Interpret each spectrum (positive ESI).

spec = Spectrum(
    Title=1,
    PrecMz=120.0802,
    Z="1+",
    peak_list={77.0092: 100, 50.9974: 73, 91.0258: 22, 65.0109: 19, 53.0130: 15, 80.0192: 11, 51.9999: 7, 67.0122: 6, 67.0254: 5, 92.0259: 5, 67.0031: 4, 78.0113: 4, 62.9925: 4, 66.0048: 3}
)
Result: Tentative composition C8H10N+. This scan alone may not settle the call. Some main peaks are unassigned, so the spectrum may be mixed. RT 91 s.

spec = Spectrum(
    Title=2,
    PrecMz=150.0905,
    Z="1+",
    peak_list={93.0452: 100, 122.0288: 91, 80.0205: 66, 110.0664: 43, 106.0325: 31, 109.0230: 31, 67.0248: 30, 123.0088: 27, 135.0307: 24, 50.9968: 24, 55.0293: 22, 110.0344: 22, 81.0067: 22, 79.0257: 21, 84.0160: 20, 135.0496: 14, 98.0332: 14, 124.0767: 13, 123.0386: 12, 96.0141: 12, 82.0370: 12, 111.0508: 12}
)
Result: Ion formula C9H12NO+; adduct and structure open. This scan alone may not settle the call. Some main peaks are unassigned, so the spectrum may be mixed. RT 92 s.

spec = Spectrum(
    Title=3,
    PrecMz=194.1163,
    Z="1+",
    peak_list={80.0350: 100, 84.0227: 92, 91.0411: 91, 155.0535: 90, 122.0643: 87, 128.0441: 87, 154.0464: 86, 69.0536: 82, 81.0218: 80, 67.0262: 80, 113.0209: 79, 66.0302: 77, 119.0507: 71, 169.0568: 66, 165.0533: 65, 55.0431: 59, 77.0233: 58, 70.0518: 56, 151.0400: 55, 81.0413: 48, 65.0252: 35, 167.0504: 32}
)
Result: Tentative composition C11H16NO2+. Some main peaks are unassigned, so the spectrum may be mixed. RT 90 s.

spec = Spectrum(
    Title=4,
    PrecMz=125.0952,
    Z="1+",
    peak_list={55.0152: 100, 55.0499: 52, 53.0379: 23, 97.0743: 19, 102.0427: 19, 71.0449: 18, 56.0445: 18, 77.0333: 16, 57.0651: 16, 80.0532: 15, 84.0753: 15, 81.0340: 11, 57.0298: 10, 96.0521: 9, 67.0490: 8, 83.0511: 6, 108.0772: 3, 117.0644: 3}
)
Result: Tentative composition C8H13O+. Some main peaks are unassigned, so the spectrum may be mixed. RT 102 s.

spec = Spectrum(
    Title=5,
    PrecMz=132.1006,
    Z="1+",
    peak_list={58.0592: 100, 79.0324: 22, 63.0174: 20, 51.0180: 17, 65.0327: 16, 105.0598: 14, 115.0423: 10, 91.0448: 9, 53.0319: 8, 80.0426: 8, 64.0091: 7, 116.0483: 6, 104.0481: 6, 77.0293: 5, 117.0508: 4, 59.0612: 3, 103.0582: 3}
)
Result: Tentative composition C6H14NO2+. This scan alone may not settle the call. Some main peaks are unassigned, so the spectrum may be mixed. RT 96 s.

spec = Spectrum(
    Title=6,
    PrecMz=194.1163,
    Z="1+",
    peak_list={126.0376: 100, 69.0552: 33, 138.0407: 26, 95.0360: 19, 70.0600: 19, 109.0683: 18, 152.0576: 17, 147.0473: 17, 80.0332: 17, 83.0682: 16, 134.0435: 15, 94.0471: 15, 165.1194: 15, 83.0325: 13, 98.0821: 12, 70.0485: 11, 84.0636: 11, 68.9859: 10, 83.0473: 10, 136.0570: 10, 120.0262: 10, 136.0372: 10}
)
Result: Ion formula C11H16NO2+; adduct and structure open. This scan alone may not settle the call. Some main peaks are unassigned, so the spectrum may be mixed. RT 90 s.

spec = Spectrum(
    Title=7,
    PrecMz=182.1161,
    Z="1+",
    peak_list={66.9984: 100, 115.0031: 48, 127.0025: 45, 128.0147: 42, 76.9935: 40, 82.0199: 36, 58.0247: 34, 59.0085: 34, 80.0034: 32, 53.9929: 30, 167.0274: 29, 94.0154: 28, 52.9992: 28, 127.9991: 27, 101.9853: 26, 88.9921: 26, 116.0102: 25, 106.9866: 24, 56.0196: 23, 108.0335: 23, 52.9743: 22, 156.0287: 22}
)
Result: Tentative composition C10H16NO2+. This scan alone may not settle the call. Some main peaks are unassigned, so the spectrum may be mixed. RT 103 s.

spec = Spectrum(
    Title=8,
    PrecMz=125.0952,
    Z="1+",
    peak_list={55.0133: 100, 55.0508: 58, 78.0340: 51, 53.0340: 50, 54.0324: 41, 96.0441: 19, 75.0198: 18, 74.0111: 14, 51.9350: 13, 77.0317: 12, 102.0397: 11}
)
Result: Tentative composition C8H13O+. Some main peaks are unassigned, so the spectrum may be mixed. RT 102 s.

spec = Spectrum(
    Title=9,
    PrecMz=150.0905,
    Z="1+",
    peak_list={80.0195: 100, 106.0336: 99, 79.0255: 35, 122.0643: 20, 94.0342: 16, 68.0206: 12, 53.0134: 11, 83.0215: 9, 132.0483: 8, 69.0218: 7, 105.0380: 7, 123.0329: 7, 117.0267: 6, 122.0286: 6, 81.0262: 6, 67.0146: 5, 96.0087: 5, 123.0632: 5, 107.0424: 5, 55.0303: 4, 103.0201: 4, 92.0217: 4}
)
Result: Tentative composition C9H12NO+. This scan alone may not settle the call. Some main peaks are unassigned, so the spectrum may be mixed. RT 91 s.

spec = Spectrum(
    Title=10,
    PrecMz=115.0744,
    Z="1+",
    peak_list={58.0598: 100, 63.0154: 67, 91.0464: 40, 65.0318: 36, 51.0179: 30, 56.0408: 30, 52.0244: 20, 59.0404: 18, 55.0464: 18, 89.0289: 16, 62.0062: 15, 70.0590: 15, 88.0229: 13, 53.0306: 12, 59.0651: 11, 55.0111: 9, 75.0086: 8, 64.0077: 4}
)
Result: Ion formula C6H11O2+; adduct and structure open. This scan alone may not settle the call. Some main peaks are unassigned, so the spectrum may be mixed. RT 96 s.

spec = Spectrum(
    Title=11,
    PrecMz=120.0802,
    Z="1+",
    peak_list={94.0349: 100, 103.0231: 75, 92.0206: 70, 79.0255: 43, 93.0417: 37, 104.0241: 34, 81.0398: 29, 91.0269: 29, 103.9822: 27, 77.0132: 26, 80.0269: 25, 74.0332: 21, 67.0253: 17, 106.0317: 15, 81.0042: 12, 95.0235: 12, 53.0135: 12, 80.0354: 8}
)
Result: Tentative composition C8H10N+. This scan alone may not settle the call. RT 92 s.

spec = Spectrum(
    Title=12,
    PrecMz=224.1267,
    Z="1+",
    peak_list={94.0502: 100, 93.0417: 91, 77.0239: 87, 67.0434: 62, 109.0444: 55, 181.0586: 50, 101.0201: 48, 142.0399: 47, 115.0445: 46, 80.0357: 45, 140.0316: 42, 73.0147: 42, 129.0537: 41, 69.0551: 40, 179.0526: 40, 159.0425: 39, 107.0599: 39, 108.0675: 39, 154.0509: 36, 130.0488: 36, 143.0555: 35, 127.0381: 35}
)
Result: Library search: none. Tentative formulas, best first: C12H18NO3+ (score 0.41, explains 43%). RT 100 s.

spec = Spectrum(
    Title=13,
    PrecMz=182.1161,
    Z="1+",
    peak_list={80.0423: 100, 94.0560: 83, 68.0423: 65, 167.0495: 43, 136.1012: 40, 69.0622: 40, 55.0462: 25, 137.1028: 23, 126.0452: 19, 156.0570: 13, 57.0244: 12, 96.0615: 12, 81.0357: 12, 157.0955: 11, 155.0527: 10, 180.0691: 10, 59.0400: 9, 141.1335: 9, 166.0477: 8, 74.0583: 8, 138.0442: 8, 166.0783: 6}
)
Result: Tentative composition C10H16NO2+. This scan alone may not settle the call. Some main peaks are unassigned, so the spectrum may be mixed. RT 94 s.

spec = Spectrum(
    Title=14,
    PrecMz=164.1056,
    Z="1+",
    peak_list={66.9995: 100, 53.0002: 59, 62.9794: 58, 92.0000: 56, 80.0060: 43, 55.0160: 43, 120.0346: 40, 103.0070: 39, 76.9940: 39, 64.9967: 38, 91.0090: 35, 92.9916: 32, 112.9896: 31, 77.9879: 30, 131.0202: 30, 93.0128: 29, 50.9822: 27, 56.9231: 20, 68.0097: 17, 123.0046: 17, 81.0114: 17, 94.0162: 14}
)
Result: Tentative composition C10H14NO+. This scan alone may not settle the call. Some main peaks are unassigned, so the spectrum may be mixed. RT 103 s.

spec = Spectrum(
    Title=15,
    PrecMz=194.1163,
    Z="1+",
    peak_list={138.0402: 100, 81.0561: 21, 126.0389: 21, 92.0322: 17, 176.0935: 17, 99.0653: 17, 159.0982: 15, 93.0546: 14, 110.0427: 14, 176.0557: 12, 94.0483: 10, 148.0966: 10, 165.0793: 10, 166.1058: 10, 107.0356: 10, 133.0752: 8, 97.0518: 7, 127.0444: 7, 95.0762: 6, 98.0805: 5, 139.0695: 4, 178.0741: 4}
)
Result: Ion formula C11H16NO2+; adduct and structure open. This scan alone may not settle the call. Some main peaks are unassigned, so the spectrum may be mixed. RT 106 s.

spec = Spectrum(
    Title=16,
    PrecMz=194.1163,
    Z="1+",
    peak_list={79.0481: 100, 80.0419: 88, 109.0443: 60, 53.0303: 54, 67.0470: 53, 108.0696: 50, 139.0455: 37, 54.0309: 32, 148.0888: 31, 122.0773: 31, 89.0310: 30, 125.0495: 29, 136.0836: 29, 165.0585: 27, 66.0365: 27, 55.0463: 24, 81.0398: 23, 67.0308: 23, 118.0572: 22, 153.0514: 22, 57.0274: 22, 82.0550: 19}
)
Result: Tentative composition C11H16NO2+. This scan alone may not settle the call. Some main peaks are unassigned, so the spectrum may be mixed. RT 94 s.

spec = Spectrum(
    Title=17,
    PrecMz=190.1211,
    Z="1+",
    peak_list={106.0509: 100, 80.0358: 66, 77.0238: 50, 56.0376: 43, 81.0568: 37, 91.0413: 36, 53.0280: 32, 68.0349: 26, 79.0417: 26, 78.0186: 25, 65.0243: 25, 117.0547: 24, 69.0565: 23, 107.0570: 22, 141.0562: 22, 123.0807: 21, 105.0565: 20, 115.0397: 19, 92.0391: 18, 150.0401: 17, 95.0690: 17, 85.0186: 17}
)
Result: Tentative composition C12H16NO+. This scan alone may not settle the call. Some main peaks are unassigned, so the spectrum may be mixed. RT 107 s.

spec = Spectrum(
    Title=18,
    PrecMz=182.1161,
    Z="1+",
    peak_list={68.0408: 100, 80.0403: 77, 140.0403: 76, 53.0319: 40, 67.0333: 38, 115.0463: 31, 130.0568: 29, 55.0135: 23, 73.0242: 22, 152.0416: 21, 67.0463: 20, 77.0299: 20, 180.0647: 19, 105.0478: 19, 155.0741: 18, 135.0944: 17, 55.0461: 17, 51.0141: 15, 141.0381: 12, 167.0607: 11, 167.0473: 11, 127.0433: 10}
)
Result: Tentative composition C10H16NO2+. Some main peaks are unassigned, so the spectrum may be mixed. RT 94 s.

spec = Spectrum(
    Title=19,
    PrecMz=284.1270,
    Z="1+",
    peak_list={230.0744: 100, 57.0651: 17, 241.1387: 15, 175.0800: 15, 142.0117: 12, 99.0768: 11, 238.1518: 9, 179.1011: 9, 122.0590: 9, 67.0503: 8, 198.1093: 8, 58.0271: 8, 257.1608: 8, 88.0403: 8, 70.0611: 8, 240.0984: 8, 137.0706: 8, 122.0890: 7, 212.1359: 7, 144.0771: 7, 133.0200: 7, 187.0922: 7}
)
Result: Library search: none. No confident formula. By mass alone: 88.0403 C3H6NO2+, 58.0271 C2H4NO+. RT 101 s.

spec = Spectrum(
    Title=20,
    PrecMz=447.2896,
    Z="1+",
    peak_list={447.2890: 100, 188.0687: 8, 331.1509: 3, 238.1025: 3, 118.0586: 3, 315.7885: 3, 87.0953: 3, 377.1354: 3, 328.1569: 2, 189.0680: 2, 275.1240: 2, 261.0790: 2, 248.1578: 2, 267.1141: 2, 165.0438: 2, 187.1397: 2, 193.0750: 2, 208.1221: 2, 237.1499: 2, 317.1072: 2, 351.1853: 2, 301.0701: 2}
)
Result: Ion formula C21H44NaO8+; adduct and structure open. Another ion of the same compound would help confirm this. RT 101 s.

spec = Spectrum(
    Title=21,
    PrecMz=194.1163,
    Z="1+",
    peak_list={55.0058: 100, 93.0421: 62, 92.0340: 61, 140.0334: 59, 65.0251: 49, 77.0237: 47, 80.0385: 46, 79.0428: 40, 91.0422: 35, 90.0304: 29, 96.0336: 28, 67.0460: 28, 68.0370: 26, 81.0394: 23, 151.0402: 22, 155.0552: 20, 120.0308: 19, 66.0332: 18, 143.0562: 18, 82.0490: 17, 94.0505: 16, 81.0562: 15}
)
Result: Tentative composition C11H16NO2+. Some main peaks are unassigned, so the spectrum may be mixed. RT 106 s.

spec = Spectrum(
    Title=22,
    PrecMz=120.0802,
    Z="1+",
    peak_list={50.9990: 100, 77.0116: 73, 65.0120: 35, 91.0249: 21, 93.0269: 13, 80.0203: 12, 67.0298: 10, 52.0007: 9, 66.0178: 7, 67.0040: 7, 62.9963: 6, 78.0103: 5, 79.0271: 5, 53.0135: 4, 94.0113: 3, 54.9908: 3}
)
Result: Tentative composition C8H10N+. This scan alone may not settle the call. Some main peaks are unassigned, so the spectrum may be mixed. RT 92 s.

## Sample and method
Organism or sample type: Antarctic bacteria
Mass spectrometer: Agilent QTOF
Preparation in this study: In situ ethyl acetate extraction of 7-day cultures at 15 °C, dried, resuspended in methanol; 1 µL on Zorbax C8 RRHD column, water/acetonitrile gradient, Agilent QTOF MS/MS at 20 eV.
Sample: treatment: untreated control; medium: M2
Project: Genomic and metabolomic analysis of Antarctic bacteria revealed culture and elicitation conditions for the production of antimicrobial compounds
